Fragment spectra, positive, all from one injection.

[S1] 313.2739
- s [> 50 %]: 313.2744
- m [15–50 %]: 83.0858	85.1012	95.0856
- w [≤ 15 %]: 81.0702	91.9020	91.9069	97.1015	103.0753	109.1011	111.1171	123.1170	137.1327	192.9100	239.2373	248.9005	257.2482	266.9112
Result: Likely the lipid MG 16:0 (C19H38O4, [M+H-H2O]+). Observed at 415 s.
Assigned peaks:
81.0702: C6H9+
83.0858: C6H11+
85.1012: C6H13+
95.0856: C7H11+
97.1015: C7H13+
103.0753: C5H11O2+
109.1011: C8H13+
111.1171: C8H15+
123.1170: C9H15+
137.1327: C10H17+
239.2373: C16H31O+
257.2482: C16H33O2+
313.2744: precursor

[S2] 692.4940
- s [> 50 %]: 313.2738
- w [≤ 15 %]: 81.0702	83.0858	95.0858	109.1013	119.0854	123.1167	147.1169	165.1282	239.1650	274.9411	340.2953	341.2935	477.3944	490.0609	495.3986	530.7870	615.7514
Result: Small ions: 165.1282 C11H17O+, 147.1169 C11H15+, 109.1013 C8H13+, 95.0858 C7H11+, 83.0858 C6H11+, 81.0702 C6H9+. Observed at 416 s.

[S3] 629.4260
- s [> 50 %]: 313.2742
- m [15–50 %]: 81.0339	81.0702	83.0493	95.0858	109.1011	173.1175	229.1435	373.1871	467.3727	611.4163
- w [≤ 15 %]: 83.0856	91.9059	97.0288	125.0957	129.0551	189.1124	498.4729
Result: Tentative composition C34H61O10+. Observed at 417 s.
Assigned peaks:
81.0339: C5H5O+
81.0702: C6H9+
83.0493: C5H7O+
83.0856: C6H11+
95.0858: C7H11+
97.0288: C5H5O2+
109.1011: C8H13+
125.0957: C8H13O+
129.0551: C6H9O3+
173.1175: C9H17O3+
189.1124: C9H17O4+
229.1435: C12H21O4+
313.2742: C19H37O3+
373.1871: C18H29O8+
467.3727: C28H51O5+
611.4163: C34H59O9+

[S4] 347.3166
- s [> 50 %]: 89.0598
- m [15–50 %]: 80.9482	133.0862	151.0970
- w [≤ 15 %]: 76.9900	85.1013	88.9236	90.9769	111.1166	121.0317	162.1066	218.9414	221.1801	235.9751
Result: Likely 2-[2-(2-tetradecoxyethoxy)ethoxy]ethanol, CCCCCCCCCCCCCCOCCOCCOCCO or a close isomer (C20H42O4, [M+H]+). Class: Organooxygen compounds. Observed at 421 s.
Assigned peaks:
85.1013: C6H13+
111.1166: C8H15+
151.0970: C6H15O4+
Structure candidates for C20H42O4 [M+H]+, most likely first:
2-[2-(2-tetradecoxyethoxy)ethoxy]ethanol, CCCCCCCCCCCCCCOCCOCCOCCO, p=0.70
none of these, p=0.30

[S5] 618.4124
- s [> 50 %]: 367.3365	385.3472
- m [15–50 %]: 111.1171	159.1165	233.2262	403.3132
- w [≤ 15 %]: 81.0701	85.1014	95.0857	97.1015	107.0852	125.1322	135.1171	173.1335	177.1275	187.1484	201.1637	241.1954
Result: Small ions: 159.1165 C12H15+, 135.1171 C10H15+, 125.1322 C9H17+, 111.1171 C8H15+, 107.0852 C8H11+, 97.1015 C7H13+, 95.0857 C7H11+, 85.1014 C6H13+, 81.0701 C6H9+. Candidate ion formulas, none certain: C34H56N3O7+, score 0.42. Observed at 423 s.

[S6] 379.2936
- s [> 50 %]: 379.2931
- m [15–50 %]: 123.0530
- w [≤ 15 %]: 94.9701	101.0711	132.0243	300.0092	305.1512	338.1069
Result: Tentative composition C20H40N2NaO3+. Observed at 423 s.
Assigned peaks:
101.0711: C4H9N2O+
123.0530: C4H8N2NaO+
379.2931: precursor

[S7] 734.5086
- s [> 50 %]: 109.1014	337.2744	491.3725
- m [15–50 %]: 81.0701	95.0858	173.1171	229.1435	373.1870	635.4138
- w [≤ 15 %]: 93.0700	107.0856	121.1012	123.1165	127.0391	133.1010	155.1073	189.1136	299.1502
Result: Small ions: 155.1073 C9H15O2+, 133.1010 C10H13+, 127.0391 C6H7O3+, 123.1165 C9H15+, 121.1012 C9H13+, 109.1014 C8H13+, 107.0856 C8H11+, 95.0858 C7H11+, 93.0700 C7H9+, 81.0701 C6H9+. Observed at 426 s.

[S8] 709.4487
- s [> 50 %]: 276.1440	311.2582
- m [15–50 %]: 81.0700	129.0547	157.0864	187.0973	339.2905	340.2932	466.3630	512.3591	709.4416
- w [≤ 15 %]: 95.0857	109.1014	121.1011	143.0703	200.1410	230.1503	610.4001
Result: Small ions: 157.0864 C8H13O3+, 143.0703 C7H11O3+, 129.0547 C6H9O3+, 121.1011 C9H13+, 109.1014 C8H13+, 95.0857 C7H11+, 81.0700 C6H9+. Observed at 427 s.

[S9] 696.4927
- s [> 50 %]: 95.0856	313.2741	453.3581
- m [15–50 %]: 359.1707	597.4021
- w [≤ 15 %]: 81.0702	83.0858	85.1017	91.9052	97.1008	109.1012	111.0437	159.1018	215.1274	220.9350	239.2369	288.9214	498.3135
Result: A weak lead: PE O-32:2, C37H72NO7P, [M+Na]+. Another ion of the same compound would help confirm this. Observed at 435 s.
Assigned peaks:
81.0702: C6H9+
83.0858: C6H11+
85.1017: C6H13+
95.0856: C7H11+
97.1008: C7H13+
109.1012: C8H13+
111.0437: C6H7O2+
159.1018: C8H15O3+
215.1274: C11H19O4+
239.2369: C16H31O+
313.2741: C19H37O3+

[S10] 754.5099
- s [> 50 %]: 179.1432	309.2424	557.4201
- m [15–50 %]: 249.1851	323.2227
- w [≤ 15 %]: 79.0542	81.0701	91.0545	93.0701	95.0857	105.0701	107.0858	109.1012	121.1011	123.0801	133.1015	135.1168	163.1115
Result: Tentative composition C41H72NO11+. Observed at 442 s.
Assigned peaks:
79.0542: C6H7+
81.0701: C6H9+
91.0545: C7H7+
93.0701: C7H9+
95.0857: C7H11+
105.0701: C8H9+
107.0858: C8H11+
109.1012: C8H13+
121.1011: C9H13+
123.0801: C8H11O+
133.1015: C10H13+
135.1168: C10H15+
163.1115: C11H15O+
179.1432: C12H19O+
249.1851: C16H25O2+
309.2424: C19H33O3+
323.2227: C19H31O4+
557.4201: C35H57O5+

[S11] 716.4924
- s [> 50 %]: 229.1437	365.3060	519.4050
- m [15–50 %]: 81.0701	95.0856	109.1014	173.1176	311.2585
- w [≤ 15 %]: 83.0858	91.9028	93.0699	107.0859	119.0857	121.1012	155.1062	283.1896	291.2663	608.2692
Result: Small ions: 173.1176 C9H17O3+, 121.1012 C9H13+, 119.0857 C9H11+, 109.1014 C8H13+, 107.0859 C8H11+, 95.0856 C7H11+, 93.0699 C7H9+, 83.0858 C6H11+, 81.0701 C6H9+. Observed at 444 s.

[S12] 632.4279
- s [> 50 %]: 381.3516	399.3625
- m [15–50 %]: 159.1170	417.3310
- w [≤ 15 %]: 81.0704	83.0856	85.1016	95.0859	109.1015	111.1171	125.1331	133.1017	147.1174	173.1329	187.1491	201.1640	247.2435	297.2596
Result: Small ions: 173.1329 C13H17+, 159.1170 C12H15+, 147.1174 C11H15+, 133.1017 C10H13+, 125.1331 C9H17+, 111.1171 C8H15+, 109.1015 C8H13+, 95.0859 C7H11+, 85.1016 C6H13+, 83.0856 C6H11+, 81.0704 C6H9+. Observed at 444 s.

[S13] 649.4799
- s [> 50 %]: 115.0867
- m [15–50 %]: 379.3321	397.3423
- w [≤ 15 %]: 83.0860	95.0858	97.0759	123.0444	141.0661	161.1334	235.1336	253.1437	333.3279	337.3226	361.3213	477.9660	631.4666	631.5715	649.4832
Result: Tentative composition C37H65N2O7+. Observed at 449 s.
Assigned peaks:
115.0867: C5H11N2O+
123.0444: C7H7O2+
141.0661: C6H9N2O2+
253.1437: C14H21O4+
361.3213: C23H41N2O+
379.3321: C23H43N2O2+
397.3423: C23H45N2O3+
631.4666: C37H63N2O6+
649.4832: precursor

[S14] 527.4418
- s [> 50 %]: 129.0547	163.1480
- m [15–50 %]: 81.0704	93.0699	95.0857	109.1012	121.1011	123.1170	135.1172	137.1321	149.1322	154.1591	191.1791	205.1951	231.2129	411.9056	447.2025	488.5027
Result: Candidate ion formulas, none certain: C30H59N2O5+, score 0.54. If C30H59N2O5+: assigned ions: 205.1951 C15H25+, 191.1791 C14H23+, 163.1480 C12H19+, 154.1591 C10H20N+, 149.1322 C11H17+, 137.1321 C10H17+, 135.1172 C10H15+, 129.0547 C6H9O3+, 123.1170 C9H15+, 121.1011 C9H13+, 109.1012 C8H13+, 95.0857 C7H11+, 93.0699 C7H9+, 81.0704 C6H9+. Observed at 454 s.

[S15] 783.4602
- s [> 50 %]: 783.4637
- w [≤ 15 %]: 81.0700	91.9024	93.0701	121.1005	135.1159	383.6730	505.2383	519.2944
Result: Small ions: 93.0701 C7H9+, 81.0700 C6H9+. Observed at 454 s.

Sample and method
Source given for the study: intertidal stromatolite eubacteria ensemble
Acquired on: Q Exactive
Preparation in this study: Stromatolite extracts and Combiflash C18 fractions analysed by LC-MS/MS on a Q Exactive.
Sample: setting: intertidal pool
Dataset: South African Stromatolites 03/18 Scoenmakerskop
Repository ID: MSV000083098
